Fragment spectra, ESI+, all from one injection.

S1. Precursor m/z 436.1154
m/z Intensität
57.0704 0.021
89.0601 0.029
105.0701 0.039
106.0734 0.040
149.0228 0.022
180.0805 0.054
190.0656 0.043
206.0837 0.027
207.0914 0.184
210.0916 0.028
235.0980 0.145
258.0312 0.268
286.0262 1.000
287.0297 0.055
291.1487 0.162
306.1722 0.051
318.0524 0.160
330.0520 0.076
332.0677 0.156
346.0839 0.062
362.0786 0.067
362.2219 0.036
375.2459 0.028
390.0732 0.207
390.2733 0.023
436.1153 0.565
Tentative composition C21H23ClNO7+. Elutes at 2.0 min.

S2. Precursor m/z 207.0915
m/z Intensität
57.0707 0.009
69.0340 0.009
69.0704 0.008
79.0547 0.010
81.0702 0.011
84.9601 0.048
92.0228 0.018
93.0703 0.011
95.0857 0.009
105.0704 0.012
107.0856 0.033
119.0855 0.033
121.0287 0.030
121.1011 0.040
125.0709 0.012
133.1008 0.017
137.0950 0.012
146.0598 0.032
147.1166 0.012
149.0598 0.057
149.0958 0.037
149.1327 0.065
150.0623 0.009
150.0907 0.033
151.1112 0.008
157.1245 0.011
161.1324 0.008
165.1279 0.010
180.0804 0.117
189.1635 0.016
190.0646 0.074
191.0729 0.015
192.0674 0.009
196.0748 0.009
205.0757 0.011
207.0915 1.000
Ion C14H11N2+, likely [M+H]+ of C14H10N2; structure open. Elutes at 2.0 min.

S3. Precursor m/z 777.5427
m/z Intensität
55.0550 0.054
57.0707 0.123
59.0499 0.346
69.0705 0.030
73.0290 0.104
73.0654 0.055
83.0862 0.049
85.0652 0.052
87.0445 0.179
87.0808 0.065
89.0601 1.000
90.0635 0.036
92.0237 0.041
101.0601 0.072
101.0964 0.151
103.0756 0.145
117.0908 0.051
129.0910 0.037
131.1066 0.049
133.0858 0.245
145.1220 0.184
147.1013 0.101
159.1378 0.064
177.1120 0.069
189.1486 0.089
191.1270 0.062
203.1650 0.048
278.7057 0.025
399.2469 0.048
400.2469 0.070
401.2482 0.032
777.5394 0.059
Low-mass fragments fit 159.1378 C9H19O2+, 133.0858 C6H13O3+, 117.0908 C6H13O2+, 103.0756 C5H11O2+, 101.0964 C6H13O+, 101.0601 C5H9O2+, 89.0601 C4H9O2+, 87.0808 C5H11O+, 87.0445 C4H7O2+, 85.0652 C5H9O+, 73.0654 C4H9O+, 73.0290 C3H5O2+. Elutes at 2.1 min.

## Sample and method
Source: Homo sapiens
MS platform: Q-Exactive MS
Study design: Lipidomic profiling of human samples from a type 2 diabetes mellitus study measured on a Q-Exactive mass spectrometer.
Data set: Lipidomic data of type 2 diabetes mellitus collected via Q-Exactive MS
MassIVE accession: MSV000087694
